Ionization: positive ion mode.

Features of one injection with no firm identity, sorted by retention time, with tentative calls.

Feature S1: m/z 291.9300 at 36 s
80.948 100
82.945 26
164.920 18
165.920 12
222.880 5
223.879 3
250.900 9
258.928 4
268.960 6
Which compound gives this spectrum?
Likely inorganic or metal-containing ion. (p = 0.65)

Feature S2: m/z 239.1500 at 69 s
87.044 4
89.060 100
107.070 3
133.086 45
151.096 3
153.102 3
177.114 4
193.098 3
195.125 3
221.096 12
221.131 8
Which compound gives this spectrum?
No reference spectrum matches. No confident formula. Fragments with one fitting formula: 89.060 C4H9O2+. Often a marker: 89.060 (polyethylene glycol unit); isomers are possible.

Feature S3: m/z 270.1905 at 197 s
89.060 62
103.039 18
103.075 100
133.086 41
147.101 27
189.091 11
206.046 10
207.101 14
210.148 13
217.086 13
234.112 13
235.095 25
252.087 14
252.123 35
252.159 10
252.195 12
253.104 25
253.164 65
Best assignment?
[M+NH4]+ of C11H24O6; best candidate, uncertain: 2,5,8,11,14-Pentaoxahexadecan-16-ol, COCCOCCOCCOCCOCCO. (p = 0.63).
Ranked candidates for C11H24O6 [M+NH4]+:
2,5,8,11,14-Pentaoxahexadecan-16-ol, COCCOCCOCCOCCOCCO 63%
not listed 37%
Peak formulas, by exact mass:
89.060 C4H9O2+
103.039 C4H7O3+
103.075 C5H11O2+
147.101 C7H15O3+
253.164 C11H25O6+ loss of NH3

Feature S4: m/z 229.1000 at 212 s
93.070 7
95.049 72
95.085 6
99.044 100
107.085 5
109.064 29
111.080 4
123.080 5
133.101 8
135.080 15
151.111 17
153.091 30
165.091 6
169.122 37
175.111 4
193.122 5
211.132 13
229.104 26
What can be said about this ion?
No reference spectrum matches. No confident formula. Fragments with one fitting formula: 169.122 C10H17O2+, 151.111 C10H15O+, 135.080 C9H11O+, 109.064 C7H9O+, 99.044 C5H7O2+, 95.085 C7H11+, 95.049 C6H7O+, 93.070 C7H9+.

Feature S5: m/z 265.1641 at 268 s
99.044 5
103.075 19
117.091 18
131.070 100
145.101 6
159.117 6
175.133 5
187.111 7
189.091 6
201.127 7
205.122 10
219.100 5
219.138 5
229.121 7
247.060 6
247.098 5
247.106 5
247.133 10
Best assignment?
The ion is C12H25O6+. This scan alone may not settle the call. (p = 0.92).
Ranked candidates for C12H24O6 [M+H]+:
18-Crown-6, C1COCCOCCOCCOCCOCCO1 16%
CC(O)COC(C)COC(C)COC(C)C(=O)O (in silico) 3%
2-[2-(2-hydroxypropoxy)propoxy]propyl 2-hydroxypropanoate, CC(O)COC(C)COC(C)COC(=O)C(C)O 3%
not listed 78%
Peak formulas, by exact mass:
99.044 C5H7O2+
103.075 C5H11O2+
117.091 C6H13O2+
131.070 C6H11O3+
175.133 C9H19O3+ loss of C3H6O3

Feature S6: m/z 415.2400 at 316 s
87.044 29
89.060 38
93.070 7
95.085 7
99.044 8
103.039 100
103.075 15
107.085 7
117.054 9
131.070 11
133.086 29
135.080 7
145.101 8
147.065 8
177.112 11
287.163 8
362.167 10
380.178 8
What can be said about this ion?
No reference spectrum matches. No confident formula. Fragments with one fitting formula: 135.080 C9H11O+, 131.070 C6H11O3+, 117.054 C5H9O3+, 107.085 C8H11+, 103.075 C5H11O2+, 103.039 C4H7O3+, 99.044 C5H7O2+, 95.085 C7H11+, 93.070 C7H9+, 89.060 C4H9O2+, 87.044 C4H7O2+. Often a marker: 89.060 (polyethylene glycol unit); isomers are possible.

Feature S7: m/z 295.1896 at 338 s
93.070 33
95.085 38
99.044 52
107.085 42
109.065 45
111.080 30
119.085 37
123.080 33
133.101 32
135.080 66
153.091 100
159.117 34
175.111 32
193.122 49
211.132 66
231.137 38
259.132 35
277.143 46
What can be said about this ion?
Likely formula C17H26O4 ([M+H]+, ion C17H27O4+). (p = 0.78).
Peak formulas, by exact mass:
93.070 C7H9+
95.085 C7H11+
99.044 C5H7O2+
107.085 C8H11+
109.065 C7H9O+
111.080 C7H11O+
119.085 C9H11+
123.080 C8H11O+
135.080 C9H11O+
153.091 C9H13O2+
175.111 C12H15O+
193.122 C12H17O2+
211.132 C12H19O3+ loss of C5H8O
231.137 C15H19O2+ loss of C2H8O2

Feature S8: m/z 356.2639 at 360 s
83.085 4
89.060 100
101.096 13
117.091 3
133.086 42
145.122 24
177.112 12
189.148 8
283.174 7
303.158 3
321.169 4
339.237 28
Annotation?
Likely CCCCOCCOCCOCCOCCOCCOCCO (C16H34O7, [M+NH4]+). Class: Organooxygen compounds. (p = 0.70).
Ranked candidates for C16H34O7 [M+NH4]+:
CCCCOCCOCCOCCOCCOCCOCCO 70%
CC(C)COCCOCCOCCOCCOCCOCCO 3%
not listed 27%
Peak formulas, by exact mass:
83.085 C6H11+
89.060 C4H9O2+ (*CCOCCO)
101.096 C6H13O+ (*CCOCCCC)
145.122 C8H17O2+ (*CCOCCOCCCC)
177.112 C8H17O4+ (*CCOCCOCCOCCO)
189.148 C10H21O3+ (*CCOCCOCCOCCCC)
283.174 C12H27O7+ (*OCCOCCOCCOCCOCCOCCO)
339.237 C16H35O7+ loss of NH3

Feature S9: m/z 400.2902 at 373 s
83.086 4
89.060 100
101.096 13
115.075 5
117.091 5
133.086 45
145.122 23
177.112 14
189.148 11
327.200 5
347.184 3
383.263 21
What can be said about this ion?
Likely CCCCOCCOCCOCCOCCOCCOCCOCCO (C18H38O8, [M+NH4]+). Class: Organooxygen compounds. (p = 0.71).
Ranked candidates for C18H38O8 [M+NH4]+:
CCCCOCCOCCOCCOCCOCCOCCOCCO 71%
not listed 29%
Peak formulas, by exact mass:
83.086 C6H11+
89.060 C4H9O2+ (*CCOCCO)
101.096 C6H13O+ (*CCOCCCC)
115.075 C6H11O2+
117.091 C6H13O2+ (*OCCOCCCC)
145.122 C8H17O2+ (*CCOCCOCCCC)
177.112 C8H17O4+ (*CCOCCOCCOCCO)
189.148 C10H21O3+ (*CCOCCOCCOCCCC)
327.200 C14H31O8+ (*OCCOCCOCCOCCOCCOCCOCCO)
383.263 C18H39O8+ loss of NH3

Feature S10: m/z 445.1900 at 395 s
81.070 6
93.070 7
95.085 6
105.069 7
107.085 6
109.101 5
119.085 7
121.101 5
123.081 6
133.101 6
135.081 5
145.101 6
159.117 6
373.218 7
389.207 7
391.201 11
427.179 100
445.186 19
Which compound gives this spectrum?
Ion formula probably C23H35Cl2O4+. (p = 0.60).
Ranked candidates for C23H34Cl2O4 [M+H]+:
C=CC(=CC=C(C)C(C)(C)C1C=C=C(OCC(O)CCl)CCC1)OCC(O)CCl 18%
not listed 82%
Peak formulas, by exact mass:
81.070 C6H9+
93.070 C7H9+
95.085 C7H11+
105.069 C8H9+
107.085 C8H11+
109.101 C8H13+
119.085 C9H11+
123.081 C8H11O+
135.081 C9H11O+
391.201 C23H32ClO3+ loss of H3ClO
427.179 C23H33Cl2O3+ loss of H2O
445.186 C23H35Cl2O4+ (precursor)

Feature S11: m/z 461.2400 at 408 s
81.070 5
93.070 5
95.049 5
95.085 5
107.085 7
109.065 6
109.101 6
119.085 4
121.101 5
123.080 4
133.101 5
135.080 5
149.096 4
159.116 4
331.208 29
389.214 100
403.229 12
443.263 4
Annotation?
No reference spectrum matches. No confident formula. Fragments with one fitting formula: 109.101 C8H13+, 109.065 C7H9O+, 107.085 C8H11+, 95.085 C7H11+, 95.049 C6H7O+.

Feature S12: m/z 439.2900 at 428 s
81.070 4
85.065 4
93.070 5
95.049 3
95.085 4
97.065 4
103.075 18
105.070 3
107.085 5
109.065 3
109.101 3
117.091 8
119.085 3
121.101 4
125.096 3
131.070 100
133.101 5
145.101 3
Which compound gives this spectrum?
Likely formula C21H42O9 ([M+H]+, ion C21H43O9+). Class: Organooxygen compounds. (p = 0.83).
Ranked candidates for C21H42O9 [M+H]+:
CC(O)COC(C)COC(C)COC(C)COC(C)COC(C)COC(C)C(=O)O (in silico) 15%
CC(O)COC(C)COC(C)COC(C)COC(C)COC(C)COCCC(=O)O 9%
not listed 76%
Peak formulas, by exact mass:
81.070 C6H9+
85.065 C5H9O+
93.070 C7H9+
95.085 C7H11+
103.075 C5H11O2+
107.085 C8H11+
117.091 C6H13O2+
131.070 C6H11O3+

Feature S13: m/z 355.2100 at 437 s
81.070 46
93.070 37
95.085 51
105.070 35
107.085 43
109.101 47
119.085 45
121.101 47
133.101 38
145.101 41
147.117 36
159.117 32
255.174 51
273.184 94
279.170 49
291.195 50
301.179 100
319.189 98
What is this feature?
Ion formula probably C19H31O6+. Another ion of the same compound would help confirm this. (p = 0.71).
Peak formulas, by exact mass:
81.070 C6H9+
93.070 C7H9+
95.085 C7H11+
105.070 C8H9+
107.085 C8H11+
109.101 C8H13+
119.085 C9H11+
255.174 C18H23O+
273.184 C18H25O2+ loss of CH6O4
291.195 C18H27O3+ loss of CH2O2 + H2O
301.179 C19H25O3+ loss of 3 H2O
319.189 C19H27O4+ loss of 2 H2O

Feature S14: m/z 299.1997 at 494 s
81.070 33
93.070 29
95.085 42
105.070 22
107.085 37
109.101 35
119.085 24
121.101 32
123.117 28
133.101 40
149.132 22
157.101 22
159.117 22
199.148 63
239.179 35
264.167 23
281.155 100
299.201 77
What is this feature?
The ion is C20H27O2+. (p = 1.00).
Ranked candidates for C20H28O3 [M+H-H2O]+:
hydroxyretinoate, CC(C=CC1=C(C)C(O)CCC1(C)C)=CC=CC(C)=CC(=O)O 26%
5,6-epoxyretinoate, CC(C=CC12OC1(C)CCCC2(C)C)=CC=CC(C)=CC(=O)O 15%
18-hydroxyretinoate, CC(C=CC1=C(CO)CCCC1(C)C)=CC=CC(C)=CC(=O)O 11%
Cafestol, CC12CCc3occc3C1CCC13CC(CCC12)C(O)(CO)C3 3%
not listed 45%
Peak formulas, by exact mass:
81.070 C6H9+
93.070 C7H9+
95.085 C7H11+
105.070 C8H9+
107.085 C8H11+
109.101 C8H13+
119.085 C9H11+
123.117 C9H15+
149.132 C11H17+
157.101 C12H13+
199.148 C15H19+
239.179 C18H23+ loss of C2H4O2
299.201 C20H27O2+ (precursor)

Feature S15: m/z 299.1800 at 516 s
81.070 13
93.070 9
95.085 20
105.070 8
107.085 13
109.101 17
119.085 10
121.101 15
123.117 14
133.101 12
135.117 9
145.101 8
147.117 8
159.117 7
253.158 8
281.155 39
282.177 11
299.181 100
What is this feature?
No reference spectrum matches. No confident formula. Fragments with one fitting formula: 135.117 C10H15+, 123.117 C9H15+, 119.085 C9H11+, 109.101 C8H13+, 107.085 C8H11+, 105.070 C8H9+, 95.085 C7H11+, 93.070 C7H9+, 81.070 C6H9+.
